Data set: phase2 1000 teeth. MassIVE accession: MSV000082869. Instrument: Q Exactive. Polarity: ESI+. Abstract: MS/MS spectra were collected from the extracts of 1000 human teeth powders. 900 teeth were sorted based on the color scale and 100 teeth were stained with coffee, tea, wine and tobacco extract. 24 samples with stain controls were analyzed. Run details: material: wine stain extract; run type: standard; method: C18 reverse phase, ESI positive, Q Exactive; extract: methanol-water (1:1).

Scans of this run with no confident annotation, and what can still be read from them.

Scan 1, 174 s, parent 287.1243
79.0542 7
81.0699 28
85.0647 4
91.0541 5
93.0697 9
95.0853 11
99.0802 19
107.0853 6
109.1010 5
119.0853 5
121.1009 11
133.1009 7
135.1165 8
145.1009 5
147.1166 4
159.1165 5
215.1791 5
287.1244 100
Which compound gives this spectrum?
C15H20NaO4+; most likely C15H20O4 as [M+Na]+. No structure assigned.
Peaks:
- 287.1244: C15H20NaO4+ precursor
- 159.1165: C12H15+
- 147.1166: C11H15+
- 145.1009: C11H13+
- 135.1165: C10H15+
- 133.1009: C10H13+
- 121.1009: C9H13+
- 119.0853: C9H11+
- 109.1010: C8H13+
- 107.0853: C8H11+
- 99.0802: C6H11O+
- 95.0853: C7H11+
- 93.0697: C7H9+
- 91.0541: C7H7+
- 85.0647: C5H9O+
- 81.0699: C6H9+
- 79.0542: C6H7+

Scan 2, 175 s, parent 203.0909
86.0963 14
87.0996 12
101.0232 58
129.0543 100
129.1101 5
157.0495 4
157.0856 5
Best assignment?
By mass alone: 129.0543 C6H9O3+, 101.0232 C4H5O3+.

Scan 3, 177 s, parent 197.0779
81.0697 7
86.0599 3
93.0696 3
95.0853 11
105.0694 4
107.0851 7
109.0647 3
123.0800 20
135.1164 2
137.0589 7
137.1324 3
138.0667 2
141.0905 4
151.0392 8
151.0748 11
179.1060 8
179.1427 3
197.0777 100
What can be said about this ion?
Ion formula probably C8H14NaO4+.
Candidates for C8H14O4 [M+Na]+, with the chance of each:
- 2-Propylglutaric acid, CCCC(CCC(=O)O)C(=O)O 0.21
- not listed 0.79
Peaks:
- 197.0777: C8H14NaO4+ precursor
- 138.0667: C8H10O2+•
- 137.0589: C8H9O2+
- 123.0800: C8H11O+
- 109.0647: C7H9O+
- 105.0694: C8H9+
- 95.0853: C7H11+
- 93.0696: C7H9+
- 81.0697: C6H9+

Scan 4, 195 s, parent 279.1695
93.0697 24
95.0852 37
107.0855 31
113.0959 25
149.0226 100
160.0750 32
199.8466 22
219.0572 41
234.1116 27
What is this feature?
Ion formula probably C15H23N2O3+.
Peaks:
- 234.1116: C13H16NO3+
- 160.0750: C10H10NO+
- 149.0226: C8H5O3+
- 113.0959: C7H13O+
- 107.0855: C8H11+
- 95.0852: C7H11+
- 93.0697: C7H9+

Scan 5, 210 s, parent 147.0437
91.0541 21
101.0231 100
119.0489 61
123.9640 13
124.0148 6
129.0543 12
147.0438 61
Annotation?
The ion is C9H7O2+.

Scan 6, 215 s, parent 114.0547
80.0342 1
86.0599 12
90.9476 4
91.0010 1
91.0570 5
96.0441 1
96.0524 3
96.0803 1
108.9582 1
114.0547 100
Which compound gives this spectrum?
C5H8NO2+; most likely C5H7NO2 as [M+H]+. No structure assigned.
Candidates, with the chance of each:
- Glutarimide, O=C1CCCC(=O)N1 as [M+H]+ 0.06
- 3-methyl-1H-pyrrole-2,5-diol, Cc1cc(O)[nH]c1O as [M+H]+ 0.04
- N-acetylalanine, CC(=O)NC(C)C(=O)O as [M+H-H2O]+ 0.03
- 2,4-dimethyl-4H-1,3-oxazol-5-one, CC1=NC(C)C(=O)O1 as [M+H]+ 0.03
- not listed 0.84
Peaks:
- 114.0547: C5H8NO2+ precursor
- 96.0441: C5H6NO+
- 86.0599: C4H8NO+

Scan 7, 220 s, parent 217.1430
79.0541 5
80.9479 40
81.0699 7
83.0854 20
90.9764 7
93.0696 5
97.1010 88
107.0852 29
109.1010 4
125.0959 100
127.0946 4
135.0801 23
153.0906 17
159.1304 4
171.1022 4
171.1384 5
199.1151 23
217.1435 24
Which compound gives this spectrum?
[M+H]+ of C11H20O4; best candidate, uncertain: azelaic acid monoethyl ester, CCOC(=O)CCCCCCCC(=O)O.
Candidates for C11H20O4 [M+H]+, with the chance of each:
- azelaic acid monoethyl ester, CCOC(=O)CCCCCCCC(=O)O 0.52
- Undecanedioic acid, O=C(O)CCCCCCCCCC(=O)O 0.03
- not listed 0.45
Peaks:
- 217.1435: C11H21O4+ precursor
- 171.1384: C10H19O2+
- 153.0906: C9H13O2+
- 135.0801: C9H11O+
- 125.0959: C8H13O+
- 109.1010: C8H13+
- 107.0852: C8H11+
- 97.1010: C7H13+
- 93.0696: C7H9+
- 83.0854: C6H11+
- 81.0699: C6H9+
- 79.0541: C6H7+

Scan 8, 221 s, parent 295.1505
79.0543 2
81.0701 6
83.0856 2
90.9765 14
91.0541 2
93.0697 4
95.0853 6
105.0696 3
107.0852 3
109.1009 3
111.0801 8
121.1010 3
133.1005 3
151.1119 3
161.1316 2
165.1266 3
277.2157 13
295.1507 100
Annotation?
The ion is C14H24NaO5+. Another ion of the same compound would help confirm this.
Peaks:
- 295.1507: C14H24NaO5+ precursor
- 165.1266: C11H17O+
- 161.1316: C12H17+
- 151.1119: C10H15O+
- 133.1005: C10H13+
- 121.1010: C9H13+
- 111.0801: C7H11O+
- 109.1009: C8H13+
- 107.0852: C8H11+
- 105.0696: C8H9+
- 95.0853: C7H11+
- 93.0697: C7H9+
- 91.0541: C7H7+
- 83.0856: C6H11+
- 81.0701: C6H9+
- 79.0543: C6H7+

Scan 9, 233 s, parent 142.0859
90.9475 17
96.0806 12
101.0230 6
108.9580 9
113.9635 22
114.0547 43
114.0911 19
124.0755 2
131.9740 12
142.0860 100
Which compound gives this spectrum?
Ion formula probably C7H12NO2+. Possibly formed in the source.
Peaks:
- 142.0860: C7H12NO2+ precursor
- 124.0755: C7H10NO+
- 114.0911: C6H12NO+
- 114.0547: C5H8NO2+
- 96.0806: C6H10N+

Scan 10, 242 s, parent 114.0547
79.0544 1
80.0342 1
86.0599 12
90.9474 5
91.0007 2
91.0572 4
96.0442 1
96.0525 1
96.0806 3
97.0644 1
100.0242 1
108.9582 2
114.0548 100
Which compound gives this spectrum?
Ion formula probably C5H8NO2+. This spectrum alone may not be enough to confirm it.

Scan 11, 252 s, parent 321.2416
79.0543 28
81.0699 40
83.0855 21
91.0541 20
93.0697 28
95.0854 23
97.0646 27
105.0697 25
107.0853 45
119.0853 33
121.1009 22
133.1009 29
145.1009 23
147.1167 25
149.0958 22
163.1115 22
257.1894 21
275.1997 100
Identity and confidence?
A weak lead: FA 18:4;O ethyl ester, C20H32O3, [M+H]+.
Peaks:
- 275.1997: C18H27O2+
- 257.1894: C18H25O+
- 163.1115: C11H15O+
- 149.0958: C10H13O+
- 147.1167: C11H15+
- 145.1009: C11H13+
- 133.1009: C10H13+
- 121.1009: C9H13+
- 119.0853: C9H11+
- 107.0853: C8H11+
- 105.0697: C8H9+
- 97.0646: C6H9O+
- 95.0854: C7H11+
- 93.0697: C7H9+
- 91.0541: C7H7+
- 83.0855: C6H11+
- 81.0699: C6H9+
- 79.0543: C6H7+

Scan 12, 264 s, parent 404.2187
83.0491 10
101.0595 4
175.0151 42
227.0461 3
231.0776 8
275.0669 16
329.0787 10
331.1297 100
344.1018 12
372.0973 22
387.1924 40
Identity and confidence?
Likely metal adduct ion.

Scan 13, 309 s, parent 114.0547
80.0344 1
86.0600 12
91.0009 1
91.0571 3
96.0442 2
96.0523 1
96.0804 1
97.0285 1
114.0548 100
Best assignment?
C5H8NO2+; most likely C5H7NO2 as [M+H]+. No structure assigned.
Candidates, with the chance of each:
- Glutarimide, O=C1CCCC(=O)N1 as [M+H]+ 0.06
- 3-methyl-1H-pyrrole-2,5-diol, Cc1cc(O)[nH]c1O as [M+H]+ 0.04
- N-acetylalanine, CC(=O)NC(C)C(=O)O as [M+H-H2O]+ 0.03
- 2,4-dimethyl-4H-1,3-oxazol-5-one, CC1=NC(C)C(=O)O1 as [M+H]+ 0.03
- not listed 0.84
Peaks:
- 114.0548: C5H8NO2+ precursor
- 97.0285: C5H5O2+
- 96.0442: C5H6NO+
- 86.0600: C4H8NO+

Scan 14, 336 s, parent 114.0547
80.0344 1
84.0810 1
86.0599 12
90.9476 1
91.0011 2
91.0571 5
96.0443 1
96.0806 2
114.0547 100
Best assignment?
C5H8NO2+; most likely C5H7NO2 as [M+H]+. No structure assigned.
Candidates, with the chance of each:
- Glutarimide, O=C1CCCC(=O)N1 as [M+H]+ 0.06
- 3-methyl-1H-pyrrole-2,5-diol, Cc1cc(O)[nH]c1O as [M+H]+ 0.04
- N-acetylalanine, CC(=O)NC(C)C(=O)O as [M+H-H2O]+ 0.03
- 2,4-dimethyl-4H-1,3-oxazol-5-one, CC1=NC(C)C(=O)O1 as [M+H]+ 0.03
- not listed 0.84
Peaks:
- 114.0547: C5H8NO2+ precursor
- 96.0443: C5H6NO+
- 86.0599: C4H8NO+

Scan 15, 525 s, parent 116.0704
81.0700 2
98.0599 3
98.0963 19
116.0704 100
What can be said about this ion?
Ion formula probably C5H10NO2+.

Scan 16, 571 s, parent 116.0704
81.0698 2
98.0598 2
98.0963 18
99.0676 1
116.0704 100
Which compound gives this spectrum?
Ion formula probably C5H10NO2+.

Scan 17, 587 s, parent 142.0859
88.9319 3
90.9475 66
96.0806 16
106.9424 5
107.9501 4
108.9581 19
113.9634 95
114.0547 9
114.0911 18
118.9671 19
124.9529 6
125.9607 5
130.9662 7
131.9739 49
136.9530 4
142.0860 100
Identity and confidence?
The ion is C7H12NO2+. A better scan would help confirm this. Some main peaks are unassigned, so the spectrum may be mixed.

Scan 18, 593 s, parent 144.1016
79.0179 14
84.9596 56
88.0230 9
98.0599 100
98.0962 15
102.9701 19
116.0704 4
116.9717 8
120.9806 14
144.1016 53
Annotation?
Ion formula probably C7H14NO2+. This spectrum alone may not be enough to confirm it.
Peaks:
- 144.1016: C7H14NO2+ precursor
- 98.0962: C6H12N+
- 98.0599: C5H8NO+
- 79.0179: C5H3O+

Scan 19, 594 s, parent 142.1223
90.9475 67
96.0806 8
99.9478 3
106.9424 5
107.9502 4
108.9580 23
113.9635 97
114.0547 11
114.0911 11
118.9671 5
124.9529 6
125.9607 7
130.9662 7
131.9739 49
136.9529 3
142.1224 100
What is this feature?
Likely inorganic or metal-containing ion.
